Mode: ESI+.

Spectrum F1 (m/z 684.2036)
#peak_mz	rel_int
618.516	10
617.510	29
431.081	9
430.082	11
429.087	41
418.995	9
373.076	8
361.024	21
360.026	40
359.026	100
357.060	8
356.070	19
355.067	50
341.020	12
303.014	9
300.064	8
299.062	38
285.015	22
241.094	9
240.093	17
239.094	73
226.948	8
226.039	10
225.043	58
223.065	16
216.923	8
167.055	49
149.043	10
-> Reads as siloxane background ion. (p = 0.95). Eluted at 617 s.

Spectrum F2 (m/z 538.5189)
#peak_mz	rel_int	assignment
536.605	5
282.273	12
266.274	4
265.265	14
264.267	100	C18H34N+
253.263	3
252.265	18	C17H34N+
200.951	19
-> Probably Cer 34:1;O2, C34H67NO3, as [M+H]+. This scan alone may not settle the call. (p = 0.72). Eluted at 564 s.

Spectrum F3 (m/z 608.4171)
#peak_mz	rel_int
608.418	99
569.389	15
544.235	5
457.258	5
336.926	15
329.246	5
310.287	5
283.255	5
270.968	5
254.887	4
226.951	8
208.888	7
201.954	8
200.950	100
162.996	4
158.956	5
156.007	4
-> Formula candidates: C31H64NO6P2+ (score 0.21, explains 63%). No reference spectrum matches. Eluted at 565 s.

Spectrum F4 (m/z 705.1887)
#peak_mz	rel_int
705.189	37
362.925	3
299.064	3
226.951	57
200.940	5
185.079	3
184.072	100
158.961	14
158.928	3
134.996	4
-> Reads as siloxane background ion. This scan alone may not settle the call. (p = 0.92). Eluted at 572 s.

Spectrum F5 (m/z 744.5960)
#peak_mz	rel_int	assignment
564.537	5	C36H70NO3+
548.535	3
547.487	4
546.530	13
534.507	5
417.038	3
415.041	3
361.027	5
360.026	4
359.026	8
355.067	4
344.966	3
336.934	7
300.290	6	C18H38NO2+
300.060	6
299.059	18
285.006	3
282.280	9	C18H36NO+
265.269	17
264.267	100	C18H34N+
252.268	18	C17H34N+
240.096	3
239.092	8	C12H15O5+
226.947	5
225.039	5	C10H9O6+
216.922	3
200.951	34
167.055	19	C5H11O6+
-> C42H82NO9+; most likely C42H81NO9 as [M+H]+. No structure assigned. (p = 0.87). Eluted at 538 s.

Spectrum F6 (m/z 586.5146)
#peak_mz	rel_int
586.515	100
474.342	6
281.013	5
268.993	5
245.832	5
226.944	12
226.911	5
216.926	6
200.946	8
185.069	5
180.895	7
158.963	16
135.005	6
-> Tentative composition C38H68NO3+. This scan alone may not settle the call. Eluted at 567 s.

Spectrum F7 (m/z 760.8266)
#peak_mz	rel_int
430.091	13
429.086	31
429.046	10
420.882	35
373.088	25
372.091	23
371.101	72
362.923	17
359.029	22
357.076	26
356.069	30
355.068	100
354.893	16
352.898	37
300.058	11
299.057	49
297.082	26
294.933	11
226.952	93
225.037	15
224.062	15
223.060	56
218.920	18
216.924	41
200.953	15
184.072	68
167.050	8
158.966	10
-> Probably not a sample metabolite as such: salt cluster ion, C10H10O20ClNa12+. This scan alone may not settle the call. (p = 0.67). Eluted at 574 s.

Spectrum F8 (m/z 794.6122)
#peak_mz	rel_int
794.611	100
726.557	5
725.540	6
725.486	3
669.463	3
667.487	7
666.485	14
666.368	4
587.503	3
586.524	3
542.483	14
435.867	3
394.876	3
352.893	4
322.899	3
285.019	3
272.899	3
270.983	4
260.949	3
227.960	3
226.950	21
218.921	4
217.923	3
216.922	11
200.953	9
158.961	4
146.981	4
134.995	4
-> Tentative composition C44H85NNaO9+. Another ion of the same compound would help confirm this. Eluted at 567 s.

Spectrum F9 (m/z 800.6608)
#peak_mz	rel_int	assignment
782.644	3
622.583	3
620.573	6	C43H74NO+
604.623	5
604.566	4
603.574	8
602.584	6	C40H76NO2+
590.592	3
282.280	9	C18H36NO+
265.272	19
265.222	3
264.268	100	C18H34N+
253.247	3
252.270	23	C17H34N+
226.950	28
200.951	5
158.959	4
109.102	5
-> C46H90NO9+; most likely C46H89NO9 as [M+H]+. No structure assigned. This scan alone may not settle the call. (p = 0.78). Eluted at 606 s.

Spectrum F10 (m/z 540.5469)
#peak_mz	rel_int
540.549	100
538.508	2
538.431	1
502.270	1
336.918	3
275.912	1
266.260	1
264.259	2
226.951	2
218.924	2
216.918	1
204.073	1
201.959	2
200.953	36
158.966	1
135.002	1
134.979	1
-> Reads as inorganic or metal-containing ion. (p = 0.80). Eluted at 542 s.

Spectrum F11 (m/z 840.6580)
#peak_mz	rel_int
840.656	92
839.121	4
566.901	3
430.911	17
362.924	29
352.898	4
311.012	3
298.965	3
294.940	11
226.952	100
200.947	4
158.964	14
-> Tentative composition C48H90NO10+. This scan alone may not settle the call. Some main peaks are unassigned, so the spectrum may be mixed. Eluted at 587 s.

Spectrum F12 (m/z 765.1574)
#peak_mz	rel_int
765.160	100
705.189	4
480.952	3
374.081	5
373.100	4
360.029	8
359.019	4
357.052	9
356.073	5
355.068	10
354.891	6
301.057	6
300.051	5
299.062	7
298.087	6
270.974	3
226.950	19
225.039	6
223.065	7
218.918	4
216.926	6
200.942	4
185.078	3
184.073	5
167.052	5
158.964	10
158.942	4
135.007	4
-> Reads as siloxane background ion. This scan alone may not settle the call. (p = 0.93). Eluted at 572 s.

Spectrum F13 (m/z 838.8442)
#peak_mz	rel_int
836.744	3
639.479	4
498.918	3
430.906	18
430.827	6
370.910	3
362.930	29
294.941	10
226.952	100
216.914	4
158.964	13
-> Probably not a sample metabolite as such: salt cluster ion, C12H8O20F6Na11+. (p = 0.89). Eluted at 584 s.

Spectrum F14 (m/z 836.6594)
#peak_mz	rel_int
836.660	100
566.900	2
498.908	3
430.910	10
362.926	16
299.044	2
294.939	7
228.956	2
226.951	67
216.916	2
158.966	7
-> Tentative composition C47H91NNaO9+. Another ion of the same compound would help confirm this. Eluted at 630 s.

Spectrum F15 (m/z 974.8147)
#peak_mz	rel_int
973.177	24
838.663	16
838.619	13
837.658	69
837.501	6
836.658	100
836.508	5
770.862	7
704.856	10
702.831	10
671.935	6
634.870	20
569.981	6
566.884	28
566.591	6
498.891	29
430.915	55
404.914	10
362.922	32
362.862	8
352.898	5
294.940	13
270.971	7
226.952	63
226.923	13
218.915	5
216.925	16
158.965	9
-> Tentative composition C63H108NO6+. Some main peaks are unassigned, so the spectrum may be mixed. Eluted at 630 s.

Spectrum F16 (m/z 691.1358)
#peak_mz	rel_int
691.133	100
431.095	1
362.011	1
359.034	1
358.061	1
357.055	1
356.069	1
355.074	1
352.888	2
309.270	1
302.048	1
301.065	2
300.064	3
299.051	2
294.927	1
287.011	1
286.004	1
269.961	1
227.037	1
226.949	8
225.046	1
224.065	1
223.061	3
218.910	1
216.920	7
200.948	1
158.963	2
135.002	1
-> Reads as inorganic or metal-containing ion. This scan alone may not settle the call. (p = 0.78). Eluted at 549 s.

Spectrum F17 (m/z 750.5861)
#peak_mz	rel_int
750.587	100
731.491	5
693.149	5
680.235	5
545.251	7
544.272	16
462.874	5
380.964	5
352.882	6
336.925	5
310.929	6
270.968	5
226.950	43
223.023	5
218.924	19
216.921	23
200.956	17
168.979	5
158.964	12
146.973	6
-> Tentative composition C44H80NO8+. This scan alone may not settle the call. Some main peaks are unassigned, so the spectrum may be mixed. Eluted at 548 s.

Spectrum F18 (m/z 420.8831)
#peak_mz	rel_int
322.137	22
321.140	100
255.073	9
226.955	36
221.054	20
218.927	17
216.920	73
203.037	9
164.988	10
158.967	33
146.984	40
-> Reads as inorganic or metal-containing ion. (p = 0.80). Eluted at 613 s.

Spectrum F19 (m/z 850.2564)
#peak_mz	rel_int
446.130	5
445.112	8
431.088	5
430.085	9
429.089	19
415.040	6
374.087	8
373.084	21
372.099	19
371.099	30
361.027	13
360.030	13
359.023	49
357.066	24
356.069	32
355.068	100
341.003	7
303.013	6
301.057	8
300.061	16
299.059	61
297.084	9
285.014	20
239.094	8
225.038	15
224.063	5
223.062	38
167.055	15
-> Reads as siloxane background ion. (p = 0.95). Eluted at 560 s.

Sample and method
Source given for the study: animalia
MS platform: maXis
Preparation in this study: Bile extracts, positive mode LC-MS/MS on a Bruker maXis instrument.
Material: bile
Method: positive mode LC-MS/MS, maXis
Title: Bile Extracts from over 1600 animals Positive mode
Tags: Bile Acids, Animals, Bile Salts
Accession: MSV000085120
